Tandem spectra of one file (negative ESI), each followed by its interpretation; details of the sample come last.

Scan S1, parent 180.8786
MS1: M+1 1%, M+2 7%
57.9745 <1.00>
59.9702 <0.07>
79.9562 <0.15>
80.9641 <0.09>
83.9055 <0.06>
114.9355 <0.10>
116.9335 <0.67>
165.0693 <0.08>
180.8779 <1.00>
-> Reads as inorganic or metal-containing ion. Elutes at 739 s. CE 30.

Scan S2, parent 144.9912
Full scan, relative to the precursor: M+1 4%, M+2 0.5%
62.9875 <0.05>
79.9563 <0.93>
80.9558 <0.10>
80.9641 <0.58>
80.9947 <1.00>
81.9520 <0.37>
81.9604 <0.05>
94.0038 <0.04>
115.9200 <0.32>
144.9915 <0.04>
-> Reads as inorganic or metal-containing ion. Elutes at 740 s. CE 30.

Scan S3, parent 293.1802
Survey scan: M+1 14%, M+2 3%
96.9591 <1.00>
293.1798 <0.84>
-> Composition C14H29O4S-; not identified further. A better scan would help confirm this. Elutes at 740 s. CE 30.

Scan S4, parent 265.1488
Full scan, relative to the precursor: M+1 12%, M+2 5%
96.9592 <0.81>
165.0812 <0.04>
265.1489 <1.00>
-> Composition C12H25O4S-; not identified further. A better scan would help confirm this. Elutes at 740 s. CE 30.

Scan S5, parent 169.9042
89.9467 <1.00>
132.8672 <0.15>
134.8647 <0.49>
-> Reads as inorganic or metal-containing ion. The spectrum may be mixed. Elutes at 741 s. CE 30.

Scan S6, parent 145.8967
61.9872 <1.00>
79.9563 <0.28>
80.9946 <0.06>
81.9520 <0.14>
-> Reads as inorganic or metal-containing ion. The spectrum may be mixed. Elutes at 742 s. CE 30.

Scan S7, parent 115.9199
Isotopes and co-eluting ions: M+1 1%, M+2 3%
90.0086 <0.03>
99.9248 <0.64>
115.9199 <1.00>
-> Reads as inorganic or metal-containing ion. Elutes at 743 s. CE 30.

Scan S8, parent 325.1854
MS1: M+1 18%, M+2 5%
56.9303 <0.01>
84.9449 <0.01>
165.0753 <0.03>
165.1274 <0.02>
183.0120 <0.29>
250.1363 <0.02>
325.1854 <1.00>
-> Likely formula C18H30O3S ([M-H]-, ion C18H29O3S-). A better scan would help confirm this. Elutes at 743 s. CE 30.
Chance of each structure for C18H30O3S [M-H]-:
  Dodecylbenzenesulfonic acid, CCCCCCCCCCCCc1ccc(S(=O)(=O)O)cc1: 44%
  4-dodecan-3-ylbenzenesulfonic acid, CCCCCCCCCC(CC)c1ccc(S(=O)(=O)O)cc1: 11%
  none of these: 45%

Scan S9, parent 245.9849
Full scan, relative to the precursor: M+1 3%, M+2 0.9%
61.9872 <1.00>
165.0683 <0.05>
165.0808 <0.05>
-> Reads as inorganic or metal-containing ion. A better scan would help confirm this. Elutes at 743 s. CE 30.

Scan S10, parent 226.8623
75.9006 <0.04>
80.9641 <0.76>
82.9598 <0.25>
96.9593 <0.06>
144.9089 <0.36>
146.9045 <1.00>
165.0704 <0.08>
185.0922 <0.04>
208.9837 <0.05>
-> Reads as inorganic or metal-containing ion. Elutes at 743 s. CE 30.

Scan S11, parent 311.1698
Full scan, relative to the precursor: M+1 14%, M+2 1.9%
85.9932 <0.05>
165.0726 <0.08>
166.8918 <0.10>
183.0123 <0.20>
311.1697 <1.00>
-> Ion formula probably C17H27O3S-. A better scan would help confirm this. Elutes at 744 s. CE 30.
Chance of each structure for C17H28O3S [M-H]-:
  4-undecan-3-ylbenzenesulfonic acid, CCCCCCCCC(CC)c1ccc(S(=O)(=O)O)cc1: 26%
  C11-LAS, CCCCCCC(CCCC)c1ccc(S(=O)(=O)O)cc1: 4%
  none of these: 70%

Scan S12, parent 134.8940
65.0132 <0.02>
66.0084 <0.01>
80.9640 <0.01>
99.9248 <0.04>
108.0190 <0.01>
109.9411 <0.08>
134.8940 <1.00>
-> Reads as inorganic or metal-containing ion. Elutes at 744 s. CE 30.

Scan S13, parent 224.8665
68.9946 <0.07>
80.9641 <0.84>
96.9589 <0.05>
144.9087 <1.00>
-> Reads as inorganic or metal-containing ion. Elutes at 744 s. CE 30.

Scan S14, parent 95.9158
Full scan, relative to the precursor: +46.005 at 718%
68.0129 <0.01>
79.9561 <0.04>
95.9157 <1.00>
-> Reads as inorganic or metal-containing ion. A better scan would help confirm this. Elutes at 745 s. CE 30.

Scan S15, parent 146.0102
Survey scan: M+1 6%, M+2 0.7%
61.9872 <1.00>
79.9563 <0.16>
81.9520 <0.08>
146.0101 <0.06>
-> Reads as inorganic or metal-containing ion. Elutes at 745 s. CE 30.

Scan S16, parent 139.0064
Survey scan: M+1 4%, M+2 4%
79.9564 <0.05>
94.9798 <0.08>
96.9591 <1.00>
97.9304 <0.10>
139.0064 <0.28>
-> Likely formula C3H8O4S ([M-H]-, ion C3H7O4S-). Elutes at 746 s. CE 30.

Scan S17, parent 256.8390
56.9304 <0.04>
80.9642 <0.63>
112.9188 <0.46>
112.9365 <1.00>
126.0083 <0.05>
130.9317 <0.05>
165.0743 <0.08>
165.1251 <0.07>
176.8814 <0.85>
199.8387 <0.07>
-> Reads as inorganic or metal-containing ion. Elutes at 746 s. CE 30.

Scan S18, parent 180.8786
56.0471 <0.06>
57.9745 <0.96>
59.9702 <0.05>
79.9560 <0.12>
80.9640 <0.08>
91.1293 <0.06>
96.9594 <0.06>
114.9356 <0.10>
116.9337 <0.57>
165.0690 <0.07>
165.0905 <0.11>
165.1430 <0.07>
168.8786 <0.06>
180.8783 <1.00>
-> Reads as inorganic or metal-containing ion. Elutes at 747 s. CE 30.

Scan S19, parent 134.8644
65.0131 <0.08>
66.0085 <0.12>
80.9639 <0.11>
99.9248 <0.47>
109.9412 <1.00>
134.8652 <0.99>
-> Reads as inorganic or metal-containing ion. The spectrum may be mixed. Elutes at 747 s. CE 30.

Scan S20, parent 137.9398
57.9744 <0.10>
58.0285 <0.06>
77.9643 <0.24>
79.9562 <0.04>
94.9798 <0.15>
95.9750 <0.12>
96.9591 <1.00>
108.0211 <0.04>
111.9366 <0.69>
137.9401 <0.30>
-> Reads as inorganic or metal-containing ion. The spectrum may be mixed. Elutes at 747 s. CE 30.

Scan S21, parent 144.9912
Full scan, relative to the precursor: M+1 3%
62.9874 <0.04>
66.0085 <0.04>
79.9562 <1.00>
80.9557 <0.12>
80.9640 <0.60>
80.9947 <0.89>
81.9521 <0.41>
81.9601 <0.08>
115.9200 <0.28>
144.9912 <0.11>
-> Reads as inorganic or metal-containing ion. Elutes at 748 s. CE 30.

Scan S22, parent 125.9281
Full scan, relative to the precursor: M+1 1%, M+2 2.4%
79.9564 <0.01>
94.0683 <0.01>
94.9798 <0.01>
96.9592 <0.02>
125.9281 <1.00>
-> Reads as inorganic or metal-containing ion. A better scan would help confirm this. Elutes at 748 s. CE 30.

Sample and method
Organism or sample type: Homo sapiens
Mass spectrometer: Thermo Q Exactive Orbitrap
Preparation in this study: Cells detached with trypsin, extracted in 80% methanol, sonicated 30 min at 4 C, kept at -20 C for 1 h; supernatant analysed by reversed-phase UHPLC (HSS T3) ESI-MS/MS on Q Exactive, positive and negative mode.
Time: 24 h
Strain: T24 bladder cancer cell line
Material: cultured cells
Method: negative mode, reversed phase
Sample metadata: sample source: T24 cells
Study: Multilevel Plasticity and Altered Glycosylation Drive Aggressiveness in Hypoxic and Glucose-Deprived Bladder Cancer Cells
